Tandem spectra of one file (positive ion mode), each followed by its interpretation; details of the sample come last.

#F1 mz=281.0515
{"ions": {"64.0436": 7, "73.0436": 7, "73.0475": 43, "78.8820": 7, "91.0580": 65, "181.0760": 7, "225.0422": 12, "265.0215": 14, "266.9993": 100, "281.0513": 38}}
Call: Likely siloxane background ion. Observed at 671 s.

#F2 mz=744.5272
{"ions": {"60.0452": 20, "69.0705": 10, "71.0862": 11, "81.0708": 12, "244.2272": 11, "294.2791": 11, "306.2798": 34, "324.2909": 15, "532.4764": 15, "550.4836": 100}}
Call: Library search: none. Formula candidates: C40H74NO11+ (score 0.64, explains 76%). Assuming C40H74NO11+: fragments: 550.4836 C34H64NO4+, 324.2909 C20H38NO2+, 306.2798 C20H36NO+, 294.2791 C19H36NO+, 244.2272 C14H30NO2+, 81.0708 C6H9+, 71.0862 C5H11+, 69.0705 C5H9+, 60.0452 C2H6NO+. Observed at 691 s.

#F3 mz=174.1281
{"ions": {"68.9073": 3, "100.8943": 3, "118.0657": [14, "C8H8N+ (loss of C4H8)"], "131.0737": [4, "C9H9N+•"], "132.0814": [27, "C9H10N+ (loss of C3H6)"], "145.0884": [6, "C10H11N+•"], "146.0966": [20, "C10H12N+ (loss of C2H4)"], "159.1043": [8, "C11H13N+•"], "169.0352": 4, "174.1281": [100, "C12H16N+ precursor"]}}
Call: [M+H]+ of C12H15N, probably 2,2,4-Trimethyl-1,2-dihydroquinoline, CC1=CC(C)(C)Nc2ccccc21. Observed at 699 s.
Candidates for C12H15N [M+H]+, with the chance of each: 2,2,4-Trimethyl-1,2-dihydroquinoline, CC1=CC(C)(C)Nc2ccccc21, p=81% | none of these, p=19%

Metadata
Organism or sample type: Escherichia coli
Instrument: Q Exactive HF
Study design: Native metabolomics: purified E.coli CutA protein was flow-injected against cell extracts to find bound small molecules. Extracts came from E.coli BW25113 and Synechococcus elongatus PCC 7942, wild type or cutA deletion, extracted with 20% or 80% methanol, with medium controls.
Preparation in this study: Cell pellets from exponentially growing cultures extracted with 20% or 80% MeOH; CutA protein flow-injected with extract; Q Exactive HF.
Treatment: CutA protein flow injection
Genotype: wild type
Extract: 80% methanol
Data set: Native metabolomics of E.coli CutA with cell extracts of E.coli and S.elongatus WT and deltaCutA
Tags: CutA, native metabolomics
